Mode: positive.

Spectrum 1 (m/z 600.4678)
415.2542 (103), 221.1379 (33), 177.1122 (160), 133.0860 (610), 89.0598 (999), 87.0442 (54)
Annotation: Likely Polidocanol, CCCCCCCCCCCCOCCOCCOCCOCCOCCOCCOCCOCCOCCO or a close isomer (C30H62O10, [M+NH4]+). Class: Organooxygen compounds. RT = 6.9 min.
Candidates for C30H62O10 [M+NH4]+, with the chance of each: 0.86 Polidocanol, CCCCCCCCCCCCOCCOCCOCCOCCOCCOCCOCCOCCOCCO; 0.14 other

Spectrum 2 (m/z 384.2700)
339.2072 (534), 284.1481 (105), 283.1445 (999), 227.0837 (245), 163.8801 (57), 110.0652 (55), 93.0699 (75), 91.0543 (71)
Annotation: Low-mass fragments fit 93.0699 C7H9+, 91.0543 C7H7+. RT = 6.7 min

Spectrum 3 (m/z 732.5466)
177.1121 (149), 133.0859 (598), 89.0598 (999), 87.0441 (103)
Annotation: Fragments: 177.1121 C8H17O4+, 133.0859 C6H13O3+, 89.0598 C4H9O2+, 87.0441 C4H7O2+. [M+NH4]+ of C36H74O13; a weak lead is CCCCCCCCCCCCOCCOCCOCCOCCOCCOCCOCCOCCOCCOCCOCCOCCO or something close to it. Class: Organooxygen compounds. RT = 6.9 min.
Candidates for C36H74O13 [M+NH4]+, with the chance of each: 0.59 CCCCCCCCCCCCOCCOCCOCCOCCOCCOCCOCCOCCOCCOCCOCCOCCO; 0.03 CCCCCCCCCCCCC(O)COCCOCCOCCOCCOCCOCCOCCOCCOCCOCCOCCO; 0.38 other

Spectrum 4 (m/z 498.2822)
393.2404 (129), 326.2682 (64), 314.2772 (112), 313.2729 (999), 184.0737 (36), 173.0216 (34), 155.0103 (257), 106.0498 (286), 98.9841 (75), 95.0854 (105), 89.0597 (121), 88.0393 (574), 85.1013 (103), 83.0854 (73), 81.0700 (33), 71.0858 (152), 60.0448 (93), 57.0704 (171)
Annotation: Main product ions: 313.2729 C19H37O3+, 106.0498 C3H8NO3+, 88.0393 C3H6NO2+. Tentatively the lipid LPS 16:0 (C22H44NO9P, [M+H]+). RT = 6.7 min

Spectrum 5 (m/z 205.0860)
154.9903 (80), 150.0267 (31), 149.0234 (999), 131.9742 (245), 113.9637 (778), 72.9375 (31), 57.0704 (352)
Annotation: Mass differences fit C4H8 to 149.0234. Fragment formulas: 149.0234 C8H5O3+, 57.0704 C4H9+. [M+H-H2O]+ of C12H14O4, probably Monobutyl phthalate, CCCCOC(=O)c1ccccc1C(=O)O. Class: Benzene and substituted derivatives. RT = 6.7 min.
Candidates for C12H14O4 [M+H-H2O]+, with the chance of each: 0.74 Monobutyl phthalate, CCCCOC(=O)c1ccccc1C(=O)O; 0.26 other

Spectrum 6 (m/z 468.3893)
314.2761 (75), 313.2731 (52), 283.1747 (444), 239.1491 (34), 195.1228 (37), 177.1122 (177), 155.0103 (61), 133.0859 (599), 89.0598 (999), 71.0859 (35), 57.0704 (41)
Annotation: Assigned ions: 283.1747 C12H27O7+, 57.0704 C4H9+. Likely formula C24H50O7 ([M+NH4]+, ion C24H54NO7+). Class: Organooxygen compounds. RT = 7.0 min.
Candidates for C24H50O7 [M+NH4]+, with the chance of each: 0.38 Hexaethylene glycol monododecyl ether, CCCCCCCCCCCCOCCOCCOCCOCCOCCOCCO; 0.05 CCCCCCCCCCC(C)OCCOCCOCCOCCOCCOCCO (in silico); 0.57 other

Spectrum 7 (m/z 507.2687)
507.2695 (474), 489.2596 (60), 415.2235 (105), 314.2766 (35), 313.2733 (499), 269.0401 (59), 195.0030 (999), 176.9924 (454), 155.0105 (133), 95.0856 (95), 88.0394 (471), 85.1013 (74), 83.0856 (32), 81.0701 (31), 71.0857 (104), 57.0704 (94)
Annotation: Peaks explained: 313.2733 C19H37O3+, 195.0030 C3H9NaO6P+, 176.9924 C3H7NaO5P+. Probably LPG 16:0, C22H45O9P, as [M+Na]+. RT = 7.0 min

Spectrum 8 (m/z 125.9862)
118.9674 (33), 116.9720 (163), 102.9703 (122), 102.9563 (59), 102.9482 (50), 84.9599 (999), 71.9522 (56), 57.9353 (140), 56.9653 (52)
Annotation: Reads as inorganic or metal-containing ion. RT = 6.8 min

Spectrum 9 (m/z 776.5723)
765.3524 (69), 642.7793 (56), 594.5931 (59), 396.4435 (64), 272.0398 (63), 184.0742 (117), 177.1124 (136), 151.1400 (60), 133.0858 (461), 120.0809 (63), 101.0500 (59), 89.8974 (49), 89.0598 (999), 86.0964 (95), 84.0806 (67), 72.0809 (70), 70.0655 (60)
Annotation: Best ion formula, uncertain: C38H82NO14+. The call may need more than this one scan. RT = 6.9 min.
Candidates for C38H78O14 [M+NH4]+, with the chance of each: 0.20 CCCCCCCCCCCCOCCOCCOCCOCCOCCOCCOCCOCCOCCOCCOCCOCCOCCO; 0.80 other

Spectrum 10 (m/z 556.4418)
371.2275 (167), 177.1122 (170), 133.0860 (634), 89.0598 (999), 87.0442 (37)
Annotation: Main product ions: 133.0860 C6H13O3+, 89.0598 C4H9O2+. Likely Octaethylene glycol monododecyl ether, CCCCCCCCCCCCOCCOCCOCCOCCOCCOCCOCCOCCO or a close isomer (C28H58O9, [M+NH4]+). Class: Organooxygen compounds. RT = 7.0 min.
Candidates for C28H58O9 [M+NH4]+, with the chance of each: 0.74 Octaethylene glycol monododecyl ether, CCCCCCCCCCCCOCCOCCOCCOCCOCCOCCOCCOCCO; 0.26 other

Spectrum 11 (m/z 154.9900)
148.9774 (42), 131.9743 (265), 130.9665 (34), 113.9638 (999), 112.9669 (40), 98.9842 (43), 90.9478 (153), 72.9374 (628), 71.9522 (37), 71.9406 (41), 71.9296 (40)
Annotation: Reads as inorganic or metal-containing ion. RT = 6.9 min

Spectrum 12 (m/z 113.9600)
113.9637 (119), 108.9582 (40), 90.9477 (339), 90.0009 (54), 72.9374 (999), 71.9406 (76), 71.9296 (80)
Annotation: Reads as inorganic or metal-containing ion. RT = 6.8 min

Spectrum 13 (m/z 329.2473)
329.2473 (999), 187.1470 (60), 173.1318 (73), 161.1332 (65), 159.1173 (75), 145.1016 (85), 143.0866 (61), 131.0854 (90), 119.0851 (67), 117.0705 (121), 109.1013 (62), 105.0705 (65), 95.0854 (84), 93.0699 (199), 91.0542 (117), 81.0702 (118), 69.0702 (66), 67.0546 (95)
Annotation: Fragment formulas: 117.0705 C9H9+, 93.0699 C7H9+, 81.0702 C6H9+. Probably FA 22:5;O, C22H34O3, as [M+H-H2O]+. RT = 6.6 min

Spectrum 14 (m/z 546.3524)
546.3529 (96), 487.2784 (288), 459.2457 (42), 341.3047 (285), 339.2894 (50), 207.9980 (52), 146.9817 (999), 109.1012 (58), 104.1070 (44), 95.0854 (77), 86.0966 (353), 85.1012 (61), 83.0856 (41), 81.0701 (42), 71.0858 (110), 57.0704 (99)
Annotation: Mass differences fit C3H9N to 487.2784. Assigned ions: 487.2784 C23H45NaO7P+, 341.3047 C21H41O3+, 146.9817 C2H5NaO4P+, 86.0966 C5H12N+, 71.0858 C5H11+, 57.0704 C4H9+. Likely formula C26H54NO7P ([M+Na]+, ion C26H54NNaO7P+). Class: Glycerophospholipids. RT = 6.7 min

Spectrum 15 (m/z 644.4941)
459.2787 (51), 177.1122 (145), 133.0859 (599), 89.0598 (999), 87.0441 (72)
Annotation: Fragment formulas: 177.1122 C8H17O4+, 133.0859 C6H13O3+, 89.0598 C4H9O2+, 87.0441 C4H7O2+. Likely formula C32H66O11 ([M+NH4]+, ion C32H70NO11+). Class: Organooxygen compounds. RT = 6.9 min.
Candidates for C32H66O11 [M+NH4]+, with the chance of each: 0.37 CCCCCCCCCCCCOCCOCCOCCOCCOCCOCCOCCOCCOCCOCCO; 0.06 CC(C)CC(C)CC(CC(C)C)OCCOCCOCCOCCOCCOCCOCCOCCOCCOCCO; 0.04 CCCCCCCCCCC(C)OCCOCCOCCOCCOCCOCCOCCOCCOCCOCCO (in silico); 0.53 other

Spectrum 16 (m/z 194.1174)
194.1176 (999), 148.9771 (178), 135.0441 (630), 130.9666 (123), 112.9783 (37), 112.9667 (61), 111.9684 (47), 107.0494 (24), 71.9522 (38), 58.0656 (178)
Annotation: Mass differences fit C3H9N to 135.0441. Fragments: 135.0441 C8H7O2+, 58.0656 C3H8N+. Tentatively (4-carboxyphenyl)methyl-trimethylazanium, C[N+](C)(C)Cc1ccc(C(=O)O)cc1 (C11H16NO2, [M]+). RT = 6.9 min.
Candidates for C11H16NO2 [M]+, with the chance of each: 0.53 (4-carboxyphenyl)methyl-trimethylazanium, C[N+](C)(C)Cc1ccc(C(=O)O)cc1; 0.47 other

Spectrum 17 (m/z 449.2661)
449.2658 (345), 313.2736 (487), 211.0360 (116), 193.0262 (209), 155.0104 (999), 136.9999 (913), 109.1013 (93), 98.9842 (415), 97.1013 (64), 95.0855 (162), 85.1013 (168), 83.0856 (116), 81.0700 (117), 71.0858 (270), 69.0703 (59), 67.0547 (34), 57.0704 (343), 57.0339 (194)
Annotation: Low-mass fragments fit 95.0855 C7H11+, 85.1013 C6H13+, 71.0858 C5H11+, 57.0704 C4H9+, 57.0339 C3H5O+. Candidate ion formulas, none certain: C22H42O7P+ (98% of fragment height). RT = 6.8 min

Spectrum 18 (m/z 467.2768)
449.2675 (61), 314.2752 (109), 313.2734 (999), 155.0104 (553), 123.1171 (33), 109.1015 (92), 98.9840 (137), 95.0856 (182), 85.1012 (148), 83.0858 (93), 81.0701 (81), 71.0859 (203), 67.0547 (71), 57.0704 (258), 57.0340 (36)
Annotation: Main product ions: 313.2734 C19H37O3+, 155.0104 C3H8O5P+, 95.0856 C7H11+, 85.1012 C6H13+, 71.0859 C5H11+, 57.0704 C4H9+. Best ion formula, uncertain: C22H44O8P+. Class: Glycerophospholipids. RT = 6.8 min

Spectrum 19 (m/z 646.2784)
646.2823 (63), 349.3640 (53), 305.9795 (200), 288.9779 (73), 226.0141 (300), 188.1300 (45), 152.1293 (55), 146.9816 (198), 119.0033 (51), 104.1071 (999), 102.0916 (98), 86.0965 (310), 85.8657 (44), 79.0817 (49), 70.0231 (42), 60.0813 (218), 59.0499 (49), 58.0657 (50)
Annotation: Low-mass fragments fit 104.1071 C5H14NO+, 102.0916 C5H12NO+, 86.0965 C5H12N+, 60.0813 C3H10N+, 58.0657 C3H8N+. RT = 6.8 min

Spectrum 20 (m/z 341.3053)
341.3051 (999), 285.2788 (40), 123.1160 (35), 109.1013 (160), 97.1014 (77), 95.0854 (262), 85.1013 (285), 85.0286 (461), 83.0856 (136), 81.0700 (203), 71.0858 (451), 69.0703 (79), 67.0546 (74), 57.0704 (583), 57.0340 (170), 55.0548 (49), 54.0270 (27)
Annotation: Assigned ions: 85.0286 C4H5O2+, 57.0704 C4H9+. Probably MG 18:0, C21H42O4, as [M+H-H2O]+. RT = 6.6 min

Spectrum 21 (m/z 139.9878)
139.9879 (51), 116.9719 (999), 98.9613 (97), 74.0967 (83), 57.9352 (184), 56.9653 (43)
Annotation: Reads as inorganic or metal-containing ion. A better scan would help confirm this. RT = 6.8 min

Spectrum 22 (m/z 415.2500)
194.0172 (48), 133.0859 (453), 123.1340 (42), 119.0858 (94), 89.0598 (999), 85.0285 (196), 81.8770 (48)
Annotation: Low-mass fragments fit 133.0859 C6H13O3+, 119.0858 C9H11+, 89.0598 C4H9O2+, 85.0285 C4H5O2+. Candidate ion formulas, none certain: C22H39O5S+ (79% of fragment height). RT = 6.9 min

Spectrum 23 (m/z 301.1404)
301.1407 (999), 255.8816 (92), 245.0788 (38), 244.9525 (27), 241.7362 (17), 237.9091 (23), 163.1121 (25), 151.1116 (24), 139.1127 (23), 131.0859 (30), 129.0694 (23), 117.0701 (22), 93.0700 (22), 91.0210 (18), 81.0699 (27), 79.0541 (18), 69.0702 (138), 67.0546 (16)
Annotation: Mass differences fit C4H8 to 245.0788. Low-mass fragments fit 163.1121 C11H15O+, 151.1116 C10H15O+, 131.0859 C10H11+, 81.0699 C6H9+, 69.0702 C5H9+. RT = 6.7 min

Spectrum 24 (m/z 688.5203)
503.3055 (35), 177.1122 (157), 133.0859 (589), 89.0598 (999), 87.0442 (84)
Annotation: Fragment formulas: 177.1122 C8H17O4+, 133.0859 C6H13O3+, 89.0598 C4H9O2+. Likely formula C34H70O12 ([M+NH4]+, ion C34H74NO12+). Class: Organooxygen compounds. RT = 6.9 min.
Candidates for C34H70O12 [M+NH4]+, with the chance of each: 0.36 CCCCCCCCCCCCOCCOCCOCCOCCOCCOCCOCCOCCOCCOCCOCCO; 0.04 CCCCCCCCCCC(C)OCCOCCOCCOCCOCCOCCOCCOCCOCCOCCOCCO (in silico); 0.60 other

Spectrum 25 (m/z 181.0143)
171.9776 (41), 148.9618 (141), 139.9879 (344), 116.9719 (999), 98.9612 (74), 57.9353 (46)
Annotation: Reads as inorganic or metal-containing ion. RT = 6.7 min

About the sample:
Sample origin: Mus musculus
Mass spectrometer: Q Exactive
Preparation in this study: Organ samples extracted and analysed by untargeted LC-MS/MS on a Q Exactive, MS1 scan range m/z 100-1500.
Material: lung
Sex: female
Study: ABX 3D Mouse Plates 22-28
